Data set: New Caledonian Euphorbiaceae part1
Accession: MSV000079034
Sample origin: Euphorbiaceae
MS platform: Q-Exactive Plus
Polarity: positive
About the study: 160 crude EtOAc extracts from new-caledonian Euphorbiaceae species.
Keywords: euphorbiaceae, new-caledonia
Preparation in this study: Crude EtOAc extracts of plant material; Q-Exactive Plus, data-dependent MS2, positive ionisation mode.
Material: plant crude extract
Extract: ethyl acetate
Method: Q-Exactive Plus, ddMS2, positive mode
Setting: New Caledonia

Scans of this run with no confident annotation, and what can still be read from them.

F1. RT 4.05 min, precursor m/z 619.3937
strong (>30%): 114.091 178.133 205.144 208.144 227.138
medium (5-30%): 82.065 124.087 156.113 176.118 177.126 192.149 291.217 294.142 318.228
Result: By mass alone: 124.087 C6H10N3+, 82.065 C5H8N+. No formula scored well. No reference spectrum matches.

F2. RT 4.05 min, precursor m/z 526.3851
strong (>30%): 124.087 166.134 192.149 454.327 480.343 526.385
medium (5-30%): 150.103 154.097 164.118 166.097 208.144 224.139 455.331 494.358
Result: By mass alone: 166.134 C9H16N3+, 166.097 C8H12N3O+, 164.118 C9H14N3+, 154.097 C7H12N3O+, 150.103 C8H12N3+, 124.087 C6H10N3+. No formula scored well. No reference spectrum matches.

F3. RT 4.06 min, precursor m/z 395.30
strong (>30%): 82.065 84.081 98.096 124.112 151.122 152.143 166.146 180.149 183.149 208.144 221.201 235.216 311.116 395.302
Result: By mass alone: 124.112 C8H14N+, 98.096 C6H12N+, 84.081 C5H10N+, 82.065 C5H8N+. Possible markers: 84.081 (lysine or pipecolate immonium). No formula scored well. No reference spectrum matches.

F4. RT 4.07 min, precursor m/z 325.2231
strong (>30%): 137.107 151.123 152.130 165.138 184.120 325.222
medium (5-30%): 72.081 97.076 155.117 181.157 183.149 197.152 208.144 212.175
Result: By mass alone: 165.138 C10H17N2+, 151.123 C9H15N2+, 137.107 C8H13N2+, 97.076 C5H9N2+, 72.081 C4H10N+. No formula scored well. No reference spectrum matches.

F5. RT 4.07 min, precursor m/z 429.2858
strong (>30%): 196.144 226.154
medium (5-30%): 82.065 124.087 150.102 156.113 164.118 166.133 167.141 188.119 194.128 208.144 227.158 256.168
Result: By mass alone: 166.133 C9H16N3+, 164.118 C9H14N3+, 156.113 C7H14N3O+, 150.102 C8H12N3+, 124.087 C6H10N3+, 82.065 C5H8N+. No formula scored well. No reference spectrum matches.

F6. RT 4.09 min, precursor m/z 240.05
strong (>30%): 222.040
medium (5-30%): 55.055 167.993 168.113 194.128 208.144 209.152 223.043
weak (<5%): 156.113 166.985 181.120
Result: By mass alone: 55.055 C4H7+. No formula scored well. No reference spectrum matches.

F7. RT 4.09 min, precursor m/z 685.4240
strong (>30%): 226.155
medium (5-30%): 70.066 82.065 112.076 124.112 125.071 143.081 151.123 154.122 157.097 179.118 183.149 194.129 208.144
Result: By mass alone: 151.123 C9H15N2+, 143.081 C6H11N2O2+, 124.112 C8H14N+, 82.065 C5H8N+, 70.066 C4H8N+. No formula scored well. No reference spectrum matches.

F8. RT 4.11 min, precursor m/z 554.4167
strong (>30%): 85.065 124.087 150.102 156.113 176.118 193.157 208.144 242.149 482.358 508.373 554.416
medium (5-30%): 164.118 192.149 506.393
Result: By mass alone: 164.118 C9H14N3+, 156.113 C7H14N3O+, 150.102 C8H12N3+, 124.087 C6H10N3+, 85.065 C5H9O+. No formula scored well. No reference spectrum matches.

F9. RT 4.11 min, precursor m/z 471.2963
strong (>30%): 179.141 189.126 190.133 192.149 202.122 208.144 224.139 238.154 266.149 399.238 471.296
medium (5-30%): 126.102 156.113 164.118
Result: By mass alone: 164.118 C9H14N3+, 156.113 C7H14N3O+, 126.102 C6H12N3+. No formula scored well. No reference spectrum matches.

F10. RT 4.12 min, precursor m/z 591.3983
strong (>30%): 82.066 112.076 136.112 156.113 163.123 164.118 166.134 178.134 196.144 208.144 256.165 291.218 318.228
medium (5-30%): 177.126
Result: By mass alone: 166.134 C9H16N3+, 164.118 C9H14N3+, 163.123 C10H15N2+, 156.113 C7H14N3O+, 136.112 C9H14N+, 112.076 C6H10NO+, 82.066 C5H8N+. No formula scored well. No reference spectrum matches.

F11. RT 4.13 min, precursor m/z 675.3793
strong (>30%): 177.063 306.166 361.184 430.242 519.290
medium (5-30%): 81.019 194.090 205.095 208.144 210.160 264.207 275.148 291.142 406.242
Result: No formula scored well. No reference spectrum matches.

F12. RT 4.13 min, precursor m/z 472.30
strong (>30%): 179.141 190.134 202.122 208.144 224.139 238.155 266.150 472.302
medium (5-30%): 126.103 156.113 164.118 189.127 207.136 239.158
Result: By mass alone: 164.118 C9H14N3+, 156.113 C7H14N3O+, 126.103 C6H12N3+. No formula scored well. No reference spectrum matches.

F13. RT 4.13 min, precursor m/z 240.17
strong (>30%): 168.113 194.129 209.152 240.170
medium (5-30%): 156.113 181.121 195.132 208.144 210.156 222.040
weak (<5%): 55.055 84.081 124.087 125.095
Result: By mass alone: 168.113 C8H14N3O+, 156.113 C7H14N3O+, 55.055 C4H7+. No formula scored well. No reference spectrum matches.

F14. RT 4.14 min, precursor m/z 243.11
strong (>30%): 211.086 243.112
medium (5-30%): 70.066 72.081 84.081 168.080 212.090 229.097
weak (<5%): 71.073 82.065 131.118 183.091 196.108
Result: By mass alone: 84.081 C5H10N+, 72.081 C4H10N+, 70.066 C4H8N+. No formula scored well. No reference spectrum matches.

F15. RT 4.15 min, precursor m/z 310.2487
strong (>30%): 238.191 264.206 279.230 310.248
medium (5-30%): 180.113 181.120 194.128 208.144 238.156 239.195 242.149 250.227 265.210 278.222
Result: No formula scored well. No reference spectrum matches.

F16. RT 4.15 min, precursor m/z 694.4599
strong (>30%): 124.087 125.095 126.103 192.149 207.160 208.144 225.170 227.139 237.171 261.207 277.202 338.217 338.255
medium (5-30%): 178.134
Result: By mass alone: 126.103 C6H12N3+, 124.087 C6H10N3+. No formula scored well. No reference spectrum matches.

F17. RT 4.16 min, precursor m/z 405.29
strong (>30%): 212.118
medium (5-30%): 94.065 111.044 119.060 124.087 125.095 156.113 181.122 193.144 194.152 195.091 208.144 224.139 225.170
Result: By mass alone: 156.113 C7H14N3O+, 124.087 C6H10N3+, 119.060 C7H7N2+, 111.044 C6H7O2+, 94.065 C6H8N+. No formula scored well. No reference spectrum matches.

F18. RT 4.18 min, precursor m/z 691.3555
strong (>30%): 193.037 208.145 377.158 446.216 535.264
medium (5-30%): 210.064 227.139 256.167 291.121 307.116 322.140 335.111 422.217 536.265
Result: No formula scored well. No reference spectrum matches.

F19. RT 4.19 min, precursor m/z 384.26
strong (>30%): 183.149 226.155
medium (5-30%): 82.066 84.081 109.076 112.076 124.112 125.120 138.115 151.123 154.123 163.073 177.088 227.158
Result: By mass alone: 151.123 C9H15N2+, 124.112 C8H14N+, 112.076 C6H10NO+, 109.076 C6H9N2+, 84.081 C5H10N+, 82.066 C5H8N+. No formula scored well. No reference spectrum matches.

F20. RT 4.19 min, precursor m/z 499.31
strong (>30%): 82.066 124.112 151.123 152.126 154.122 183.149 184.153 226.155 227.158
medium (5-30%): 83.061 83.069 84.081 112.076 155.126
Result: By mass alone: 151.123 C9H15N2+, 124.112 C8H14N+, 112.076 C6H10NO+, 84.081 C5H10N+, 83.061 C4H7N2+, 82.066 C5H8N+. Possible markers: 84.081 (lysine or pipecolate immonium). No formula scored well. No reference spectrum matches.

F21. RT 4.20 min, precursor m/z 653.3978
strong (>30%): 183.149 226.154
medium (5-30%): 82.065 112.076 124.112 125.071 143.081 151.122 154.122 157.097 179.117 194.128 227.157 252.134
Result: By mass alone: 151.122 C9H15N2+, 143.081 C6H11N2O2+, 124.112 C8H14N+, 82.065 C5H8N+. No formula scored well. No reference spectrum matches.

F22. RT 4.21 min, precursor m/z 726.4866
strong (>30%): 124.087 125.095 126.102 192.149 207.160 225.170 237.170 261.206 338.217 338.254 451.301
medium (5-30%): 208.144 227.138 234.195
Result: By mass alone: 126.102 C6H12N3+, 124.087 C6H10N3+. No formula scored well. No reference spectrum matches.

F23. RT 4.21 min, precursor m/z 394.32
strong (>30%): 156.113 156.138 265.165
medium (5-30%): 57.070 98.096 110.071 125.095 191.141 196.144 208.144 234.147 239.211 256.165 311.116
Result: By mass alone: 156.113 C7H14N3O+, 110.071 C5H8N3+, 98.096 C6H12N+, 57.070 C4H9+. No formula scored well. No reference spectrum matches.

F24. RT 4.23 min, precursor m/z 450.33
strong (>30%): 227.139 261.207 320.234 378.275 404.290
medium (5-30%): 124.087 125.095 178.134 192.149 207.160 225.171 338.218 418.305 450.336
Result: By mass alone: 124.087 C6H10N3+. No formula scored well. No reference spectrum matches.

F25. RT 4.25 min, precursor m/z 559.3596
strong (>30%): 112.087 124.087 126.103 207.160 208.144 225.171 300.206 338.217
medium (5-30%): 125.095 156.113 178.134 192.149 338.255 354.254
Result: By mass alone: 156.113 C7H14N3O+, 126.103 C6H12N3+, 124.087 C6H10N3+, 112.087 C5H10N3+. No formula scored well. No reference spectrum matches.

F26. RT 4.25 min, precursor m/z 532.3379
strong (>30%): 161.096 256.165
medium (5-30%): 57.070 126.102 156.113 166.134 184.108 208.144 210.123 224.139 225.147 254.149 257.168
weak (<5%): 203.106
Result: By mass alone: 166.134 C9H16N3+, 156.113 C7H14N3O+, 126.102 C6H12N3+, 57.070 C4H9+. No formula scored well. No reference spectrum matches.

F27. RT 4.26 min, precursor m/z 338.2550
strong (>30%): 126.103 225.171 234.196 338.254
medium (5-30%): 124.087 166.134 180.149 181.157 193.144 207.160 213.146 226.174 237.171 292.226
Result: By mass alone: 166.134 C9H16N3+, 126.103 C6H12N3+, 124.087 C6H10N3+. No formula scored well. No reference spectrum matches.

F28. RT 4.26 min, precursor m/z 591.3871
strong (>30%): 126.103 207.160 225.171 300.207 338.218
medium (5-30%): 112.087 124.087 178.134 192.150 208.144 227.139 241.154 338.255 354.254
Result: By mass alone: 126.103 C6H12N3+, 124.087 C6H10N3+, 112.087 C5H10N3+. No formula scored well. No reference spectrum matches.

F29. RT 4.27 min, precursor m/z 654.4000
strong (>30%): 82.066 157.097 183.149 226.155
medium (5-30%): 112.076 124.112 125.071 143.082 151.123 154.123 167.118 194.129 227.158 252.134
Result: By mass alone: 151.123 C9H15N2+, 143.082 C6H11N2O2+, 125.071 C6H9N2O+, 124.112 C8H14N+, 112.076 C6H10NO+, 82.066 C5H8N+. No formula scored well. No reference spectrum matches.
